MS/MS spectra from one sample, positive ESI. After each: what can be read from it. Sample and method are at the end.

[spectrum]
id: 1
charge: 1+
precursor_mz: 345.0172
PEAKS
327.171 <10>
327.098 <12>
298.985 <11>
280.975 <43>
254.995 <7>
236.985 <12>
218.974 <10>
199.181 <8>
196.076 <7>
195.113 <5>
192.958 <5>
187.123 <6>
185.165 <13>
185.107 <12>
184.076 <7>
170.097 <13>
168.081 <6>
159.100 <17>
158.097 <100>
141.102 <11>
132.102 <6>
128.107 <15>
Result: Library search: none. No formula scored well. Small ions: 141.102 C7H13N2O+, 132.102 C6H14NO2+, 128.107 C7H14NO+. Eluted at 3.2 min.

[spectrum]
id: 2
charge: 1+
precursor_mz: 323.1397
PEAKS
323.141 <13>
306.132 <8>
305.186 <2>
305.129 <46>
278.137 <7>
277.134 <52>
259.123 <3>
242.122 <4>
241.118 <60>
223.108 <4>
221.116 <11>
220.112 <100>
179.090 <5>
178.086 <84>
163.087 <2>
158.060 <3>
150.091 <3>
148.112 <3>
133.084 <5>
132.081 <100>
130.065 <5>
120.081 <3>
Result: Likely formula C19H18N2O3 ([M+H]+, ion C19H19N2O3+). Eluted at 3.5 min.
Peak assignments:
323.141: C19H19N2O3+ precursor
305.129: C19H17N2O2+ (H2O lost)
277.134: C18H17N2O+ (CH2O2 lost)
220.112: C16H14N+
178.086: C10H12NO2+
132.081: C9H10N+
130.065: C9H8N+
Candidates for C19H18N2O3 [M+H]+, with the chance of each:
O=C(CNC(Cc1ccccc1)C(=O)O)c1c[nH]c2ccccc12 (in silico), p=19%
other, p=81%

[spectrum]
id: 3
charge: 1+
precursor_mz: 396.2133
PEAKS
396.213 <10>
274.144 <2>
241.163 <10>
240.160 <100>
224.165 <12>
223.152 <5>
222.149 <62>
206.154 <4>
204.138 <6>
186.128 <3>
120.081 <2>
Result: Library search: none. Tentative formulas, best first: C19H30N3O6+, score 0.72. Top candidate: [M+H]+ of C19H29N3O6. Under C19H30N3O6+: assigned ions: 240.160 C13H22NO3+, 224.165 C13H22NO2+, 222.149 C13H20NO2+, 204.138 C13H18NO+. Eluted at 3.7 min.

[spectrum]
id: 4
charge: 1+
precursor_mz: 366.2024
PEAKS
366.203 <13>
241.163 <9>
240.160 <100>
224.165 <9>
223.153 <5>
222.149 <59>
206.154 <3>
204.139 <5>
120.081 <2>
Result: Tentative composition C18H28N3O5+. Eluted at 3.9 min.
Peak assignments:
366.203: C18H28N3O5+ precursor
240.160: C13H22NO3+
224.165: C13H22NO2+
222.149: C13H20NO2+
204.139: C13H18NO+

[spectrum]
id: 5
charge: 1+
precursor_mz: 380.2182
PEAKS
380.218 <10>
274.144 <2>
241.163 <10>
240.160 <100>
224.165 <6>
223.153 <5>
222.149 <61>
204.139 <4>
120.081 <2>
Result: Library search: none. Tentative formulas, best first: C19H30N3O5+, score 0.80. Top candidate: [M+H]+ of C19H29N3O5. Under C19H30N3O5+: fragments: 240.160 C13H22NO3+, 224.165 C13H22NO2+, 222.149 C13H20NO2+, 204.139 C13H18NO+. Eluted at 4.1 min.

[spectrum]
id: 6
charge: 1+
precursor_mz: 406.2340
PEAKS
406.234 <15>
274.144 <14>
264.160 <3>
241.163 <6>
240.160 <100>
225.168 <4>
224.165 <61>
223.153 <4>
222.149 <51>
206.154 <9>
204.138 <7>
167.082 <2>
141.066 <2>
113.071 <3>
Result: Tentative composition C21H32N3O5+. Eluted at 4.1 min.
Peak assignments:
406.234: C21H32N3O5+ precursor
274.144: C16H20NO3+
240.160: C13H22NO3+
224.165: C13H22NO2+
222.149: C13H20NO2+
206.154: C13H20NO+
204.138: C13H18NO+

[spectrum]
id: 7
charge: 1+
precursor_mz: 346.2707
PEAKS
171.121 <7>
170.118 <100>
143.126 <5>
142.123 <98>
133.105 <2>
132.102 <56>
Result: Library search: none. Tentative formulas, best first: C17H36N3O4+, score 0.59. Top candidate: [M+H]+ of C17H35N3O4. Under C17H36N3O4+: peaks explained: 170.118 C9H16NO2+, 142.123 C8H16NO+, 132.102 C6H14NO2+. Eluted at 4.1 min.

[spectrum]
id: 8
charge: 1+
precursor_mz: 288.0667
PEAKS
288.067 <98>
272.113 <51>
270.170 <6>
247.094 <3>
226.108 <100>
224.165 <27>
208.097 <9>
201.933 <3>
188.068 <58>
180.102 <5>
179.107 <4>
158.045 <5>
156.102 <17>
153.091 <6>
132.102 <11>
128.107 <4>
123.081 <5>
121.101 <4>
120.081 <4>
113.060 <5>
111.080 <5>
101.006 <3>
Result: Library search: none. No formula scored well. Small ions: 158.045 C6H8NO4+, 156.102 C8H14NO2+, 113.060 C6H9O2+. Eluted at 4.2 min.

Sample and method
Species: Streptomyces sp. BK340
Mass spectrometer: Q Exactive
Medium: R2A
Material: culture supernatant
Strain: Streptomyces sp. BK340
Method: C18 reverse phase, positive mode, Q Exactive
Extract: methanol-water (1:1)
Title: Populus trees 153 microbial isolates
Accession: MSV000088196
